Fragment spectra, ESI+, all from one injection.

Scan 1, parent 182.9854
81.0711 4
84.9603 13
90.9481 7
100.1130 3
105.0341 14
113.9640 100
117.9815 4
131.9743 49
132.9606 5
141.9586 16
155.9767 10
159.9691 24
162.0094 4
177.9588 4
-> Likely inorganic or metal-containing ion. It comes off at 207 s.

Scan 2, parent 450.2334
83.0504 3
111.0456 10 C6H7O2+
127.0768 2
129.0562 3
140.0698 4
155.0702 100 C8H11O3+
156.0736 11
173.0809 22 C8H13O4+
217.1070 17 C10H17O5+
389.1820 10 C18H29O9+ (C2H7NO lost)
433.1499 5
433.2065 82 C20H33O10+ (NH3 lost)
434.2095 25
435.2184 3
-> Likely 1,4,7,14,17,20-hexaoxacyclohexacosane-8,13,21,26-tetrone, O=C1CCCCC(=O)OCCOCCOC(=O)CCCCC(=O)OCCOCCO1 (C20H32O10, [M+NH4]+). Likely class: Carboxylic acids and derivatives. It comes off at 207 s.
Chance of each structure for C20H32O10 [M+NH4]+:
- 1,4,7,14,17,20-hexaoxacyclohexacosane-8,13,21,26-tetrone, O=C1CCCCC(=O)OCCOCCOC(=O)CCCCC(=O)OCCOCCO1 74%
- none of these 26%

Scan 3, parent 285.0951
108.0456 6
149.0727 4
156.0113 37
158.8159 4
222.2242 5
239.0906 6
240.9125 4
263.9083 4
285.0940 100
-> Ion formula probably C11H18NaO7+. This ion alone may not settle the call. It comes off at 208 s.

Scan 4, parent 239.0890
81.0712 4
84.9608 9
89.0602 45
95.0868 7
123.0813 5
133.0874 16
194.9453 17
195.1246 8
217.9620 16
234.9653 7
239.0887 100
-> By mass alone: 95.0868 C7H11+, 89.0602 C4H9O2+, 81.0712 C6H9+. It comes off at 208 s.

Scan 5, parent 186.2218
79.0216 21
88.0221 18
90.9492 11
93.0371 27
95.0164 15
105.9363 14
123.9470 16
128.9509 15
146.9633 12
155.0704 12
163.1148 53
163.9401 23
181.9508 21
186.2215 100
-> Ion formula probably C12H28N+. Possibly formed in the source. Some main peaks are unassigned, so the spectrum may be mixed. It comes off at 210 s.

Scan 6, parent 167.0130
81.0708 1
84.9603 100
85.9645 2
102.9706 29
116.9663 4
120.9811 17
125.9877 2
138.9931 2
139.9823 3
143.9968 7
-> Likely inorganic or metal-containing ion. It comes off at 210 s.

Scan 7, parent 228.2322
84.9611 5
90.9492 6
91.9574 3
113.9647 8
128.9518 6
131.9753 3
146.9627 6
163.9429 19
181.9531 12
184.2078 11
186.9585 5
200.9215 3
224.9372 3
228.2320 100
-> Ion formula probably C14H30NO+. A better scan would help confirm this. It comes off at 210 s.

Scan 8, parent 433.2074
83.0497 7 C5H7O+
101.0602 2
111.0443 13 C6H7O2+
127.0755 5 C7H11O2+
129.0548 5 C6H9O3+
155.0702 100 C8H11O3+
156.0736 10
173.0809 22 C8H13O4+
174.0844 2
199.0962 2
217.1068 15 C10H17O5+
218.1101 3
389.1804 8 C18H29O9+ (C2H4O lost)
433.2067 37 C20H33O10+ precursor
-> [M+H]+ of C20H32O10; best candidate, uncertain: 1,4,7,14,17,20-hexaoxacyclohexacosane-8,13,21,26-tetrone, O=C1CCCCC(=O)OCCOCCOC(=O)CCCCC(=O)OCCOCCO1. Likely class: Carboxylic acids and derivatives. It comes off at 211 s.
Chance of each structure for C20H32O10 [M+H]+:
- 1,4,7,14,17,20-hexaoxacyclohexacosane-8,13,21,26-tetrone, O=C1CCCCC(=O)OCCOCCOC(=O)CCCCC(=O)OCCOCCO1 67%
- none of these 33%

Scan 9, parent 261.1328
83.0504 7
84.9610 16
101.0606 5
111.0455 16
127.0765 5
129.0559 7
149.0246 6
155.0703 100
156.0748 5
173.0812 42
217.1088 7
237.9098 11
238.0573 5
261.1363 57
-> Probably not a sample metabolite as such: magnesium adduct ion, MgC12H19N3O2+. It comes off at 212 s.

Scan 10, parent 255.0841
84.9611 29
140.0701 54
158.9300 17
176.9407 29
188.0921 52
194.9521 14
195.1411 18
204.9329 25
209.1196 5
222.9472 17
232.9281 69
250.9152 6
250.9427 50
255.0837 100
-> Unassigned. It comes off at 212 s.

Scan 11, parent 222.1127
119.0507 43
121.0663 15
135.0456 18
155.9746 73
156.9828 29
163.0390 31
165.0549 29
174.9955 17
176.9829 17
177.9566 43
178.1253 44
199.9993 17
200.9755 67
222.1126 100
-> Composition C12H16NO3+; not identified further. It comes off at 212 s.

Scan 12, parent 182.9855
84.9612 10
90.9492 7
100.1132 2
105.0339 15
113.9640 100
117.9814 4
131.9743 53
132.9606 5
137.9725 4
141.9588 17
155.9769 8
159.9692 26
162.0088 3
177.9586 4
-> Likely inorganic or metal-containing ion. It comes off at 212 s.

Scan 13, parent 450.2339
83.0504 3
111.0445 13 C6H7O2+
127.0765 3
155.0702 100 C8H11O3+
156.0759 11
173.0809 18 C8H13O4+
199.0993 2
217.1102 19
345.1589 2
355.0785 2
389.1862 10
433.2068 94 C20H33O10+ (NH3 lost)
434.2110 22
435.2150 6
-> Likely 1,4,7,14,17,20-hexaoxacyclohexacosane-8,13,21,26-tetrone, O=C1CCCCC(=O)OCCOCCOC(=O)CCCCC(=O)OCCOCCO1 (C20H32O10, [M+NH4]+). Likely class: Carboxylic acids and derivatives. It comes off at 213 s.
Chance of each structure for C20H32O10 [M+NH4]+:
- 1,4,7,14,17,20-hexaoxacyclohexacosane-8,13,21,26-tetrone, O=C1CCCCC(=O)OCCOCCOC(=O)CCCCC(=O)OCCOCCO1 74%
- none of these 26%

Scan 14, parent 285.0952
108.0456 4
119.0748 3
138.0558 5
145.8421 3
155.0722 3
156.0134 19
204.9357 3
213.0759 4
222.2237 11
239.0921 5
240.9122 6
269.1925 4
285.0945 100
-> Ion formula probably C11H18NaO7+. This ion alone may not settle the call. It comes off at 213 s.

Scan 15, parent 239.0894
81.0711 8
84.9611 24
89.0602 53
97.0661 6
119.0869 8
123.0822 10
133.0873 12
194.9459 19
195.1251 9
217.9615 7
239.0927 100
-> By mass alone: 123.0822 C8H11O+, 97.0661 C6H9O+, 89.0602 C4H9O2+, 81.0711 C6H9+. It comes off at 215 s.

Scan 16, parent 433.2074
83.0497 7 C5H7O+
111.0443 13 C6H7O2+
127.0755 4 C7H11O2+
129.0547 4 C6H9O3+
155.0702 100 C8H11O3+
156.0736 10
173.0808 21 C8H13O4+
217.1069 17 C10H17O5+
218.1102 2
261.1325 2
345.1533 2
389.1800 8 C18H29O9+ (C2H4O lost)
390.1835 2
433.2066 37 C20H33O10+ precursor
-> [M+H]+ of C20H32O10; best candidate, uncertain: 1,4,7,14,17,20-hexaoxacyclohexacosane-8,13,21,26-tetrone, O=C1CCCCC(=O)OCCOCCOC(=O)CCCCC(=O)OCCOCCO1. Likely class: Carboxylic acids and derivatives. It comes off at 216 s.
Chance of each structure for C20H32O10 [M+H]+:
- 1,4,7,14,17,20-hexaoxacyclohexacosane-8,13,21,26-tetrone, O=C1CCCCC(=O)OCCOCCOC(=O)CCCCC(=O)OCCOCCO1 67%
- none of these 33%

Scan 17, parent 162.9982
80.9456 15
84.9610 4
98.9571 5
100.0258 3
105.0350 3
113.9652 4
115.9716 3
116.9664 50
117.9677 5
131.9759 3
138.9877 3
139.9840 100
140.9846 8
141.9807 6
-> Likely inorganic or metal-containing ion. It comes off at 217 s.

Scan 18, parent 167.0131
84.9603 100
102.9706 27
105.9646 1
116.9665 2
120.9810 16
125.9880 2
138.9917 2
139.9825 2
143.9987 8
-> Likely inorganic or metal-containing ion. It comes off at 217 s.

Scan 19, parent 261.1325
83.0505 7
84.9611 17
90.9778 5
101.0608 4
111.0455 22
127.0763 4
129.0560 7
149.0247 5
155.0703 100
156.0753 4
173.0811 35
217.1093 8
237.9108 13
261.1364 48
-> Probably not a sample metabolite as such: magnesium adduct ion, MgC12H19N3O2+. It comes off at 217 s.

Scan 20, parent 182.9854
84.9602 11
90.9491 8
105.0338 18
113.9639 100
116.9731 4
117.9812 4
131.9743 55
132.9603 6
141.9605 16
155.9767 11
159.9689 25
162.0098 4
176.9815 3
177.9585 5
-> Likely inorganic or metal-containing ion. It comes off at 218 s.

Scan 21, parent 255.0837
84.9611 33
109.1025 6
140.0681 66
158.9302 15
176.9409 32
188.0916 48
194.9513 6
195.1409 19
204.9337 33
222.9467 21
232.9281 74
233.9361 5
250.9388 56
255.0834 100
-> No confident match or formula. It comes off at 218 s.

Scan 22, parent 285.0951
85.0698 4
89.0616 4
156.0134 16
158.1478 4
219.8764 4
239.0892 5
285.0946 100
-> Composition C11H18NaO7+; not identified further. This ion alone may not settle the call. It comes off at 219 s.

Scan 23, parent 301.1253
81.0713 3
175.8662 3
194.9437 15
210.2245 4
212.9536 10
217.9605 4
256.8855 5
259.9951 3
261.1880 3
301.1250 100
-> Ion formula probably C12H22NaO7+. This ion alone may not settle the call. It comes off at 220 s.

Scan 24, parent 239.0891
83.0869 6 C6H11+ (C4H5NaO5 lost)
84.9609 12
89.0612 51 C4H9O2+ (C6H7NaO3 lost)
89.9051 4
95.0869 8 C7H11+ (C3H5NaO5 lost)
109.1024 6 C8H13+ (C2H3NaO5 lost)
116.8492 6
123.0813 8 C8H11O+ (C2H5NaO4 lost)
133.0874 19 C6H13O3+ (C4H3NaO2 lost)
194.9455 13
195.1243 7
203.1088 5
234.9629 9
239.0889 100 C10H16NaO5+ precursor
-> [M+Na]+ of C10H16O5; best candidate, uncertain: Lactone G (AA-DEG), O=C1CCCCC(=O)OCCOCCO1. This ion alone may not settle the call. It comes off at 221 s.

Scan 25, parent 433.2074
83.0498 6 C5H7O+
111.0444 14 C6H7O2+
127.0756 4 C7H11O2+
129.0546 4 C6H9O3+
155.0703 100 C8H11O3+
156.0737 10
173.0809 21 C8H13O4+
199.0962 2
217.1070 16 C10H17O5+
218.1102 3
261.1329 2
389.1807 9 C18H29O9+ (C2H4O lost)
390.1831 2
433.2068 41 C20H33O10+ precursor
-> [M+H]+ of C20H32O10; best candidate, uncertain: 1,4,7,14,17,20-hexaoxacyclohexacosane-8,13,21,26-tetrone, O=C1CCCCC(=O)OCCOCCOC(=O)CCCCC(=O)OCCOCCO1. Likely class: Carboxylic acids and derivatives. It comes off at 222 s.
Chance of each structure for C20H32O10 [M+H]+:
- 1,4,7,14,17,20-hexaoxacyclohexacosane-8,13,21,26-tetrone, O=C1CCCCC(=O)OCCOCCOC(=O)CCCCC(=O)OCCOCCO1 67%
- none of these 33%

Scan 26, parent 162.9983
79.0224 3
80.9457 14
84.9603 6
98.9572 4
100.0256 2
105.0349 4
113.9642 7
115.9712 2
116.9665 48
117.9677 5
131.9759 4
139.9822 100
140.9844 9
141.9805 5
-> Likely inorganic or metal-containing ion. It comes off at 222 s.

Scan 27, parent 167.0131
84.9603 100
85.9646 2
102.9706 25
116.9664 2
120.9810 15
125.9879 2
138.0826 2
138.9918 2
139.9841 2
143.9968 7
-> Likely inorganic or metal-containing ion. It comes off at 223 s.

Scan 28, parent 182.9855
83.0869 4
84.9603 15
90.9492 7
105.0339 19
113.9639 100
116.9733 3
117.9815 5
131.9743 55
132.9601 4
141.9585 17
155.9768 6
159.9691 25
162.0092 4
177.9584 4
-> Likely inorganic or metal-containing ion. It comes off at 223 s.

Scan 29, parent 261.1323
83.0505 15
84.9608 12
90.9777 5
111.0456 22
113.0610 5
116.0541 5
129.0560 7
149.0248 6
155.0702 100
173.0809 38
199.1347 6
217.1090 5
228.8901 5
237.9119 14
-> Probably not a sample metabolite as such: magnesium adduct ion, MgC12H19N3O2+. It comes off at 223 s.

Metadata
Instrument: Q Exactive
Preparation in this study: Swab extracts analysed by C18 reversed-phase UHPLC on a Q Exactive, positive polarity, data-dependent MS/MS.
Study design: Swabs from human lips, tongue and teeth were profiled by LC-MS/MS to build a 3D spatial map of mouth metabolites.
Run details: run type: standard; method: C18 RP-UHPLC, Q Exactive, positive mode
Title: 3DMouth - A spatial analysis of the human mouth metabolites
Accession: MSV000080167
